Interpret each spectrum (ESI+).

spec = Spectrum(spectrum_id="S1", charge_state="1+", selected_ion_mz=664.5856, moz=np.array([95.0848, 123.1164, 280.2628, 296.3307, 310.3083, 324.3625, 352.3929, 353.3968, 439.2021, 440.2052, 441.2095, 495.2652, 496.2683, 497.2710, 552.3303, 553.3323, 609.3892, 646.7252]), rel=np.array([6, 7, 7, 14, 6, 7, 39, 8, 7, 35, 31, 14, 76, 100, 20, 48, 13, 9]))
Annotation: Best ion formula, uncertain: C41H78NO5+. A better scan would help confirm this. Much of the strong signal is not assigned to this ion. Elutes at 3813 s.

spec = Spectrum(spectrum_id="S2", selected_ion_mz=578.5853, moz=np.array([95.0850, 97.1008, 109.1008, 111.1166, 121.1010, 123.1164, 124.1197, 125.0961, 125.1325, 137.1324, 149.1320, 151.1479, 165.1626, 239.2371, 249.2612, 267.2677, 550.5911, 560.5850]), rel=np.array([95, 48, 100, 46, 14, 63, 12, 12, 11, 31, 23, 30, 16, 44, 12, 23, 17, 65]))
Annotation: Losses from the precursor: CO to 550.5911. Best ion formula, uncertain: C38H76NO2+. Confidence 0.79. Elutes at 3873 s.
Structure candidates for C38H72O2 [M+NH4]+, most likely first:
- Linoleyl arachidate, CCCCCC=CCC=CCCCCCCCCOC(=O)CCCCCCCCCCCCCCCCCCC 0.05
- [(Z)-icos-11-enyl] (Z)-octadec-9-enoate, CCCCCCCCC=CCCCCCCCCCCOC(=O)CCCCCCCC=CCCCCCCCC 0.04
- [(Z)-octadec-9-enyl] (Z)-icos-11-enoate, CCCCCCCCC=CCCCCCCCCCC(=O)OCCCCCCCCC=CCCCCCCCC 0.03
- not listed 0.88

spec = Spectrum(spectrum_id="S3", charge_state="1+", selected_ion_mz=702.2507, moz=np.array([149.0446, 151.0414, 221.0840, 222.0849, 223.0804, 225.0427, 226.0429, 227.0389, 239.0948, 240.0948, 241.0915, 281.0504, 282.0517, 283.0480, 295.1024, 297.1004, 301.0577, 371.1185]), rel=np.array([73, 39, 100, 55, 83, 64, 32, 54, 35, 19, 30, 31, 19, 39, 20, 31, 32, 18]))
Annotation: Not annotated. Elutes at 3878 s.

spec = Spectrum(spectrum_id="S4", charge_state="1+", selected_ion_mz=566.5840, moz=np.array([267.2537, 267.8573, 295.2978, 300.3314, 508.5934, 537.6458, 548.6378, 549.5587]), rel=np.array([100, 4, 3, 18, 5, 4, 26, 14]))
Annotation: Losses from the precursor: NH3 to 549.5587. Best ion formula, uncertain: C37H76NO2+. A better scan would help confirm this. Confidence 0.81. Elutes at 3861 s.

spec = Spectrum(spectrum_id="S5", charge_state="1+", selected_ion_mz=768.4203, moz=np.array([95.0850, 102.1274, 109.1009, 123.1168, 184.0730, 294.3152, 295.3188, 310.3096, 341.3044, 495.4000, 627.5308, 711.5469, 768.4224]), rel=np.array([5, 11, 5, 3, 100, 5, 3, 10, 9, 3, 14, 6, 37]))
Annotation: Low-mass fragments fit 109.1009 C8H13+, 102.1274 C6H16N+, 95.0850 C7H11+. Elutes at 3858 s.

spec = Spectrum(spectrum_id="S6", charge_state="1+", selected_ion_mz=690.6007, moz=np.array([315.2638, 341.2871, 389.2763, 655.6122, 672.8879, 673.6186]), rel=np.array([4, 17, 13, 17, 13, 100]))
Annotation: Ion formula C43H80NO5+; adduct and structure open. A better scan would help confirm this. Much of the strong signal is not assigned to this ion. Elutes at 3854 s.

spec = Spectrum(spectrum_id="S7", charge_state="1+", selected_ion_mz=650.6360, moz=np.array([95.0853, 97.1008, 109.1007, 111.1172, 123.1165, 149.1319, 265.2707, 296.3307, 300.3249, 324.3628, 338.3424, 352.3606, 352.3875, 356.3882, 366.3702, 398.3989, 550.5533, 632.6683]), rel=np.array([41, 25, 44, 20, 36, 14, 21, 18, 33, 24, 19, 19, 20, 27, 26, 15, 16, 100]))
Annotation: Low-mass fragments fit 123.1165 C9H15+, 109.1007 C8H13+, 95.0853 C7H11+. Elutes at 3881 s.

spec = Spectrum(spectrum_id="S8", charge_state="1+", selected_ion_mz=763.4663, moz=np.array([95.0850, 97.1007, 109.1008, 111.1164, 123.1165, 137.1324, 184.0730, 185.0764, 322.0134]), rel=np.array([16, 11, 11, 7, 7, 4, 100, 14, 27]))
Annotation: Low-mass fragments fit 109.1008 C8H13+, 97.1007 C7H13+, 95.0850 C7H11+. Elutes at 3843 s.

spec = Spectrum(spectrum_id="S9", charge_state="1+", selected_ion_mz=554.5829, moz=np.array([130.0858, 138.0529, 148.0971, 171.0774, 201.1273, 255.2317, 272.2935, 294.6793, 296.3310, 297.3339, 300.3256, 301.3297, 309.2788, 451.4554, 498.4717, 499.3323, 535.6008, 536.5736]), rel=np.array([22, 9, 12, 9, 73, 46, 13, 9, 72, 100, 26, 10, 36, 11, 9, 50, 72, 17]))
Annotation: Losses from the precursor: H2O to 536.5736. Best ion formula, uncertain: C36H76NO2+. A better scan would help confirm this. Elutes at 3812 s.

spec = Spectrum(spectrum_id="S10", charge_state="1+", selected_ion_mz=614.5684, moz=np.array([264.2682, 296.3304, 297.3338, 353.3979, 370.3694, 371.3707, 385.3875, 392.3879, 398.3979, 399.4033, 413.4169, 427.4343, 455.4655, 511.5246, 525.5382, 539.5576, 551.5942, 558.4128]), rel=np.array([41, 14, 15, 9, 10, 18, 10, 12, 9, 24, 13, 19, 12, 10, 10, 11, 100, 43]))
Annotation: Best ion formula, uncertain: C37H76NO5+. A better scan would help confirm this. Elutes at 3851 s.

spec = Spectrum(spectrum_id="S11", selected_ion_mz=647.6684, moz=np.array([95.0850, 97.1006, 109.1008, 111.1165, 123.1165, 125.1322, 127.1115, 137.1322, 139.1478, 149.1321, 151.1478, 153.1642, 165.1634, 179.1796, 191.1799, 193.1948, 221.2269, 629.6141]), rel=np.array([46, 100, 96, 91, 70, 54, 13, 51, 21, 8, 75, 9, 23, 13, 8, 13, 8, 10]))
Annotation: Formula candidates: C44H87O2+ 0.85. The first would be C44H86O2 as [M+H]+. Assuming C44H87O2+: main product ions: 151.1478 C11H19+, 111.1165 C8H15+, 109.1008 C8H13+, 97.1006 C7H13+. Elutes at 3897 s.

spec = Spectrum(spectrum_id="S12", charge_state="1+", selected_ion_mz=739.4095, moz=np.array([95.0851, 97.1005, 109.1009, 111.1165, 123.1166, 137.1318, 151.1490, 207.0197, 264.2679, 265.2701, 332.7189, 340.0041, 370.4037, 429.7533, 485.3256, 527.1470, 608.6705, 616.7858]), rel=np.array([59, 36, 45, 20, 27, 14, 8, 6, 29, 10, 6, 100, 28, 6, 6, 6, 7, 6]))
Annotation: Low-mass fragments fit 109.1009 C8H13+, 97.1005 C7H13+, 95.0851 C7H11+. Elutes at 3838 s.

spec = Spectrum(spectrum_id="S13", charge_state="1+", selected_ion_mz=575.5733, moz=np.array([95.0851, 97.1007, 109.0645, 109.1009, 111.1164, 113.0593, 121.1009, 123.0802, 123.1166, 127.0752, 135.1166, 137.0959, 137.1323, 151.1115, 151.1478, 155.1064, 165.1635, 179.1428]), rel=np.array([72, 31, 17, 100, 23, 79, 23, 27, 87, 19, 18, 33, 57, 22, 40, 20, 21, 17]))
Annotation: Main product ions: 123.1166 C9H15+, 113.0593 C6H9O2+, 109.1009 C8H13+. Best ion formula, uncertain: C39H75O2+. Confidence 0.56. Elutes at 3886 s.

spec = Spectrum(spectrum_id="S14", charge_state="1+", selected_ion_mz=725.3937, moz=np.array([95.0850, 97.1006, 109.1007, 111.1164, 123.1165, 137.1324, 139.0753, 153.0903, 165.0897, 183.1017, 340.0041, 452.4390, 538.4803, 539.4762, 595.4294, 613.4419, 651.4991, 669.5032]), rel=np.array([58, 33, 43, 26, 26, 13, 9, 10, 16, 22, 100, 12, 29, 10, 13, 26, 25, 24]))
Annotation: Low-mass fragments fit 109.1007 C8H13+, 97.1006 C7H13+, 95.0850 C7H11+. Elutes at 3838 s.

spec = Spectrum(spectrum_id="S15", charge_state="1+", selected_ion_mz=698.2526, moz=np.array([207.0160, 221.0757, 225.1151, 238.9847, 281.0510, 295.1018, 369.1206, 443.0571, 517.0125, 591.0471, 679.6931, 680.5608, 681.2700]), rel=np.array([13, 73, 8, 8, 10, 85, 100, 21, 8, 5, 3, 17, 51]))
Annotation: Likely siloxane background ion. A better scan would help confirm this. Confidence 0.93. Elutes at 3870 s.

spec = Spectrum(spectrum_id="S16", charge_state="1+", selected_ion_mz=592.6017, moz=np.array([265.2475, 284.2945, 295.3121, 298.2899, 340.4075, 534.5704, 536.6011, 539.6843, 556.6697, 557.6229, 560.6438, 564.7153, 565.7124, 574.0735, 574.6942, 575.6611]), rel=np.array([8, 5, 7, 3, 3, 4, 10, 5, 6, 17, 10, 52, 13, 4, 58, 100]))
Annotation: Likely inorganic or metal-containing ion. Confidence 0.65. Elutes at 3880 s.

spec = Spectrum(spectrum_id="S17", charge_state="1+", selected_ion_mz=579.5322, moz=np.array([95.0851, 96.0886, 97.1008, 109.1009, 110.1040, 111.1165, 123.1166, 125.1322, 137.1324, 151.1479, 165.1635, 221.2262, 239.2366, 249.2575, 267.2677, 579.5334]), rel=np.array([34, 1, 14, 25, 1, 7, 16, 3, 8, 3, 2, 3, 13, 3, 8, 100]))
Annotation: Fragments: 123.1166 C9H15+, 109.1009 C8H13+, 95.0851 C7H11+. Best ion formula, uncertain: C37H71O4+. Elutes at 3853 s.

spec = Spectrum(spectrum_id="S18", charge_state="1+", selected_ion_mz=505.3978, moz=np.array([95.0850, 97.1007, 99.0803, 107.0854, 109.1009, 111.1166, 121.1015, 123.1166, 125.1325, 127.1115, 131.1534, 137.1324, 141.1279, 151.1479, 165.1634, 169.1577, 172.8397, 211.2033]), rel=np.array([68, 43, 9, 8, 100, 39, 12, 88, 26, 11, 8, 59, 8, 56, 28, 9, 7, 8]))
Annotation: Formula candidates: C30H53N2O4+ 0.74. The first would be C30H52N2O4 as [M+H]+. Assuming C30H53N2O4+: fragments: 123.1166 C9H15+, 109.1009 C8H13+. Elutes at 3848 s.

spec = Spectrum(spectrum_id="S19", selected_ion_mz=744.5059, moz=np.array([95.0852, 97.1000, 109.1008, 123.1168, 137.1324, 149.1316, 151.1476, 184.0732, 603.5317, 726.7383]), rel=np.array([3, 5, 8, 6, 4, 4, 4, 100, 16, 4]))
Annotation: Low-mass fragments fit 123.1168 C9H15+, 109.1008 C8H13+. Elutes at 3904 s.

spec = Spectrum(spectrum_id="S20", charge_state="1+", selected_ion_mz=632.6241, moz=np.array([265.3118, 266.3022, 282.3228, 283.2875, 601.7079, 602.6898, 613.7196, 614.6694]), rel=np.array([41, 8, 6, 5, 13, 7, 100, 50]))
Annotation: Best ion formula, uncertain: C42H80NO2+. The selected precursor is its M+2 isotope peak. Elutes at 3883 s.

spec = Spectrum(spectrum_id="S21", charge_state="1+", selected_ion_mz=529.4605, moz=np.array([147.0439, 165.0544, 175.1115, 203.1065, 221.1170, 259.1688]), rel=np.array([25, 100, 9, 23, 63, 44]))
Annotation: Peaks explained: 259.1688 C17H23O2+, 221.1170 C13H17O3+, 203.1065 C13H15O2+, 175.1115 C12H15O+, 165.0544 C9H9O3+, 147.0439 C9H7O2+. [M+H]+ of C35H60O3; a weak lead is CCCCCCCCCCCCCCCCCCOC(=O)C=Cc1cc(C(C)(C)C)c(O)c(C(C)(C)C)c1 or something close to it. Confidence 0.70. Elutes at 3833 s.
Structure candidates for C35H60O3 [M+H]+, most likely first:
- CCCCCCCCCCCCCCCCCCOC(=O)C=Cc1cc(C(C)(C)C)c(O)c(C(C)(C)C)c1 0.70
- not listed 0.30

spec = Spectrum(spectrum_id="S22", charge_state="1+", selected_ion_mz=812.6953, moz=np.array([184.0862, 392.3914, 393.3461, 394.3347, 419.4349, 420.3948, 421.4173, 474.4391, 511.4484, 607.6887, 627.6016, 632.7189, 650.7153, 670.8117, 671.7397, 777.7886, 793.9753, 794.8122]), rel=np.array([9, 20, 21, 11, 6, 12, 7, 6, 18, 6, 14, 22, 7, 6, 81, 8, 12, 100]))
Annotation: Best ion formula, uncertain: C48H94NO8+. Much of the strong signal is not assigned to this ion. Elutes at 3862 s.

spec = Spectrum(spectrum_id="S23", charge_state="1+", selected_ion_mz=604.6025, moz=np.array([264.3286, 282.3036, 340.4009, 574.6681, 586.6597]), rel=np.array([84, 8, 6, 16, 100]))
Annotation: Best ion formula, uncertain: C40H78NO2+. A better scan would help confirm this. Much of the strong signal is not assigned to this ion. Elutes at 3879 s.

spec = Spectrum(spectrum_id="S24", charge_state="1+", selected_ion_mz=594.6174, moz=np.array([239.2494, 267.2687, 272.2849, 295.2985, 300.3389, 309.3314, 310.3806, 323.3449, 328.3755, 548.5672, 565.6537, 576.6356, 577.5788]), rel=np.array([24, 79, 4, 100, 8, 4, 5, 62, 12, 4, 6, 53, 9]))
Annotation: Best ion formula, uncertain: C39H80NO2+. A better scan would help confirm this. Confidence 0.67. Elutes at 3863 s.

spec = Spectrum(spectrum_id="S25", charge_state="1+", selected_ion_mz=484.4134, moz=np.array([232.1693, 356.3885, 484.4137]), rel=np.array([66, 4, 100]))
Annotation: Formula candidates: C32H54NO2+ 0.89. The first would be C32H53NO2 as [M+H]+. Elutes at 3857 s.

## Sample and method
Species: Homo sapiens
Mass spectrometer: LTQ Orbitrap Velos
Sample metadata: material: primary human microvascular endothelial cells; time: 0 h; extract: MPLEx chloroform phase (lipids); treatment: mock infection; method: lipidomics, positive mode, HSS T3 column, LTQ Orbitrap Velos
Project: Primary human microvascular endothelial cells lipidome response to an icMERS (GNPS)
Tags: omics, lipidomics, MERS-CoV
